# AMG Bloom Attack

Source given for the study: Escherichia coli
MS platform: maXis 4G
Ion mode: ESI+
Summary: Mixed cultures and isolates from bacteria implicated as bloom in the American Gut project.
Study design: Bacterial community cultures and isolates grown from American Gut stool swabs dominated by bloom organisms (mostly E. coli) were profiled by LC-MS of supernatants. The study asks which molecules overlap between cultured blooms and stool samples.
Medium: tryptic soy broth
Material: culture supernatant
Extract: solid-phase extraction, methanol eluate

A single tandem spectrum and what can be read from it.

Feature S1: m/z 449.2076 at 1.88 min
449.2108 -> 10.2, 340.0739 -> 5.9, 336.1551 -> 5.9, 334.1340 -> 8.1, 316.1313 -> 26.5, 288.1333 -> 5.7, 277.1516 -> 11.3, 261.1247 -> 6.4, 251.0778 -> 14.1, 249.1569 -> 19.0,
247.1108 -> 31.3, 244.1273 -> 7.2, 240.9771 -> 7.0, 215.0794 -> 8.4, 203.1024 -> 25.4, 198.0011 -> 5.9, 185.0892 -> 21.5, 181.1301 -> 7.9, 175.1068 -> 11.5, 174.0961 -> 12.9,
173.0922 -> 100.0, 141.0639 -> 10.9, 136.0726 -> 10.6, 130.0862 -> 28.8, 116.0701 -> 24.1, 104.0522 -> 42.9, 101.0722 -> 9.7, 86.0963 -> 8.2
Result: Best ion formula, uncertain: C18H33N4O7S+.
Assigned peaks: 288.1333: C15H18N3O3+ loss of C3H15NO4S | 261.1247: C11H21N2O3S+ loss of C7H12N2O4 | 251.0778: C7H15N4O4S+ loss of C11H18O3 | 247.1108: C10H19N2O3S+ | 244.1273: C10H18N3O4+ | 203.1024: C8H15N2O4+ | 181.1301: C5H17N4O3+ | 175.1068: C7H15N2O3+ | 173.0922: C7H13N2O3+ | 141.0639: C6H9N2O2+ | 130.0862: C6H12NO2+ | 116.0701: C5H10NO2+ | 104.0522: C4H10NS+ | 101.0722: C4H9N2O+ | 86.0963: C5H12N+
Ranked candidates for C18H32N4O7S [M+H]+: CSCCC(NC(=O)C(NC(=O)C(N)C(C)O)C(C)O)C(=O)N1CCCC1C(=O)O: 0.38 | none of these: 0.62
